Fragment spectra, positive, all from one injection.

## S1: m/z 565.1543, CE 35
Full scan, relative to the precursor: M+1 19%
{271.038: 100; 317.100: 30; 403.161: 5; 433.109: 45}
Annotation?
Ranked ion formulas (unconfirmed): C20H30N4O13P+ (score 0.29, explains 91%). Eluted at 3131 s.

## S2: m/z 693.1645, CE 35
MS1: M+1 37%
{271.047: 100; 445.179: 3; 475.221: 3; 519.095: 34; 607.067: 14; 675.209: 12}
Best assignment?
Ranked ion formulas (unconfirmed): C30H30N4NaO14+ (score 0.15, explains 76%). Eluted at 3125 s.

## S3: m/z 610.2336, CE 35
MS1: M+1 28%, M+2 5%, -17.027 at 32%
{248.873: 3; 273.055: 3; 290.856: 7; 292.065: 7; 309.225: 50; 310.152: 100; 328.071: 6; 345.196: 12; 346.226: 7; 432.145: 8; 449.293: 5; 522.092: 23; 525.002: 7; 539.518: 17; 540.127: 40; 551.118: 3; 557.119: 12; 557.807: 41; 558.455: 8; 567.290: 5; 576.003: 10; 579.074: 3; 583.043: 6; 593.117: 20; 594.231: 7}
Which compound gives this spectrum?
Best ion formula, uncertain: C25H40NO16+. This scan alone may not settle the call. Eluted at 3096 s.

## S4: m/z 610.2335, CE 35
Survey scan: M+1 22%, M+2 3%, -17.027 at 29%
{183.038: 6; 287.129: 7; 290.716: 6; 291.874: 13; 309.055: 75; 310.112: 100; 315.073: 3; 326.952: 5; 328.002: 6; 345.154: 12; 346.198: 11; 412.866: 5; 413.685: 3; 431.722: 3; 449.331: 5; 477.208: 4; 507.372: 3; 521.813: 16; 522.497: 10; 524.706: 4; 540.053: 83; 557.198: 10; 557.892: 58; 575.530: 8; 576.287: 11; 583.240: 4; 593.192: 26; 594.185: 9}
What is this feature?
Best ion formula, uncertain: C25H40NO16+. This scan alone may not settle the call. Eluted at 3098 s.

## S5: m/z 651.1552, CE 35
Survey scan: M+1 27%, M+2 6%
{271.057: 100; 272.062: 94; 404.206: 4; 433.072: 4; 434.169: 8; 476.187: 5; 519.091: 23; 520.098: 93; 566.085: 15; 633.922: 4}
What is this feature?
Ranked ion formulas (unconfirmed): C21H37N2O17P2+ (score 0.19, explains 88%). Eluted at 3138 s.

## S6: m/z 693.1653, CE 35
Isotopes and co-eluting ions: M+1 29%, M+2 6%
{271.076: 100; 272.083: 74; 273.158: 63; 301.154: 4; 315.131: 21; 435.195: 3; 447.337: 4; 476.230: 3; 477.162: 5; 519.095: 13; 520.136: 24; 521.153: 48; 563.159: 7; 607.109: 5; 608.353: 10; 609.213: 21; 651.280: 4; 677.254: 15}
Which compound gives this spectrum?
Ranked ion formulas (unconfirmed): C30H30N4NaO14+ (score 0.16, explains 75%). Eluted at 3134 s.

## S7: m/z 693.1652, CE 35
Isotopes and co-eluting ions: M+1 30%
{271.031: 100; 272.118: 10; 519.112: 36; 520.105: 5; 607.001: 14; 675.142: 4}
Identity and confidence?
Ranked ion formulas (unconfirmed): C30H30N4NaO14+ (score 0.14, explains 81%). Eluted at 3130 s.

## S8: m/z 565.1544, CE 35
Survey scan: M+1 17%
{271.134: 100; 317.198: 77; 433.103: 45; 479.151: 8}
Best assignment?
Best ion formula, uncertain: C26H29O14+. This scan alone may not settle the call. Much of the strong signal is not assigned to this ion. Eluted at 3097 s.

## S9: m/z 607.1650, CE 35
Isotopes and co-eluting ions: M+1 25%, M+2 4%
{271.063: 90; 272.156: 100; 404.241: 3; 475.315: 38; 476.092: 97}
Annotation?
Ranked ion formulas (unconfirmed): C22H32N4O14P+ (score 0.08, explains 76%). Eluted at 3128 s.

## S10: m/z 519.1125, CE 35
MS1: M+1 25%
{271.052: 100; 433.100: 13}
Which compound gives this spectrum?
Best ion formula, uncertain: C24H23O13+. This scan alone may not settle the call. Eluted at 3118 s.

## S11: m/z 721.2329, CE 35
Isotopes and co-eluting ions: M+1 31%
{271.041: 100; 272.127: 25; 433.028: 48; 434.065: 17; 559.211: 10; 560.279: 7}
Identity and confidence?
Ranked ion formulas (unconfirmed): C28H42N4O16P+ (score 0.11, explains 91%). Eluted at 3145 s.

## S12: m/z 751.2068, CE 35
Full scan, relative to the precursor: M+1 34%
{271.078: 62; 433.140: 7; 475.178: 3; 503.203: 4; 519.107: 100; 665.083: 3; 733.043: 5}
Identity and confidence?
Ranked ion formulas (unconfirmed): C28H40N4O18P+ (score 0.13, explains 88%). Eluted at 3123 s.

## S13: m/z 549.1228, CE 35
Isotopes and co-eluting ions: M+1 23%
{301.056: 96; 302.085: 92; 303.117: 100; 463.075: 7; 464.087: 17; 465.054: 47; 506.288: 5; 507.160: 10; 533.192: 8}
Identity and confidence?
[M+H]+ of C25H24O14; a weak lead is Chrysoeriol 7-O-(6''-malonyl-glucoside), COc1cc(-c2cc(=O)c3c(O)cc(OC4OC(COC(=O)CC(=O)O)C(O)C(O)C4O)cc3o2)ccc1O or something close to it. This scan alone may not settle the call. Eluted at 3098 s.
Annotated peaks: 301.056: C12H13O9+
Chance of each structure: Peonidin 3-(6''-malonyl-glucoside), COc1cc(-c2[o+]c3cc(O)cc(O)c3cc2OC2OC(COC(=O)CC(=O)O)C(O)C(O)C2O)ccc1O as [M]+ 13%; Chrysoeriol 7-O-(6''-malonyl-glucoside), COc1cc(-c2cc(=O)c3c(O)cc(OC4OC(COC(=O)CC(=O)O)C(O)C(O)C4O)cc3o2)ccc1O as [M+H]+ 7%; Luteolin 4'-methyl ether 7-(6''-malonylglucoside), COc1ccc(-c2cc(=O)c3c(O)cc(OC4OC(COC(=O)CC(=O)O)C(O)C(O)C4O)cc3o2)cc1O as [M+H]+ 5%; none of these 75%

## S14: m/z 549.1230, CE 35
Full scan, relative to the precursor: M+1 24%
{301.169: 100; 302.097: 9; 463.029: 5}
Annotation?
Best ion formula, uncertain: C25H25O14+. This scan alone may not settle the call. Much of the strong signal is not assigned to this ion. Eluted at 3125 s.

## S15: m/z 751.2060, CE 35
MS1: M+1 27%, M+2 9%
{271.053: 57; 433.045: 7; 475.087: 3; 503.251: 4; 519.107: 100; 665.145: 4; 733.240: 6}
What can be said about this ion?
Ranked ion formulas (unconfirmed): C28H40N4O18P+ (score 0.10, explains 89%). Eluted at 3120 s.

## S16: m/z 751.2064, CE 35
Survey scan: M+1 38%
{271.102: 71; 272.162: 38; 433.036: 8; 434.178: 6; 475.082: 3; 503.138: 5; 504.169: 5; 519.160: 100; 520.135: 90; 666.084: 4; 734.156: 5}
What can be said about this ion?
Ranked ion formulas (unconfirmed): C28H40N4O18P+ (score 0.12, explains 91%). Eluted at 3125 s.

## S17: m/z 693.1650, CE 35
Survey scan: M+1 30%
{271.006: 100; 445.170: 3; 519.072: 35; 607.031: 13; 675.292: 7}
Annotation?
Ranked ion formulas (unconfirmed): C25H34N4O17P+ (score 0.16, explains 69%). Eluted at 3126 s.

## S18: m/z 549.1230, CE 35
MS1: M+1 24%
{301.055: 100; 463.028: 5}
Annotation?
Best ion formula, uncertain: C25H25O14+. This scan alone may not settle the call. Eluted at 3124 s.
Annotated peaks: 301.055: C12H13O9+
Chance of each structure: Peonidin 3-(6''-malonyl-glucoside), COc1cc(-c2[o+]c3cc(O)cc(O)c3cc2OC2OC(COC(=O)CC(=O)O)C(O)C(O)C2O)ccc1O as [M]+ 11%; Chrysoeriol 7-O-(6''-malonyl-glucoside), COc1cc(-c2cc(=O)c3c(O)cc(OC4OC(COC(=O)CC(=O)O)C(O)C(O)C4O)cc3o2)ccc1O as [M+H]+ 4%; COc1c(OC2OC(COC(=O)CC(=O)O)C(O)C(O)C2O)cc2oc(-c3ccc(O)cc3)cc(=O)c2c1O as [M+H]+ 3%; COc1c(OC2OC(COC(=O)CC(=O)O)C(O)C(O)C2O)cc2occ(-c3ccc(O)cc3)c(=O)c2c1O as [M+H]+ 3%; Luteolin 4'-methyl ether 7-(6''-malonylglucoside), COc1ccc(-c2cc(=O)c3c(O)cc(OC4OC(COC(=O)CC(=O)O)C(O)C(O)C4O)cc3o2)cc1O as [M+H]+ 3%; none of these 76%

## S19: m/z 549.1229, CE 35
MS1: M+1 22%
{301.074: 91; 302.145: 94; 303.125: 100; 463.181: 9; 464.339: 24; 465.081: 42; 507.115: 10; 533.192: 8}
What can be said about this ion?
Best ion formula, uncertain: C25H25O14+. This scan alone may not settle the call. Eluted at 3096 s.

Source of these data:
Listed for the study as a whole: Petroselinum crispum, blank sample
Acquired on: LTQ-FT (Thermo Fisher Scientific)
Run details: tissue: shoot; treatment: greenhouse grown; cultivar: Paramount; organism: Petroselinum crispum
Data set: LC-MS analysis of parsley
Accession: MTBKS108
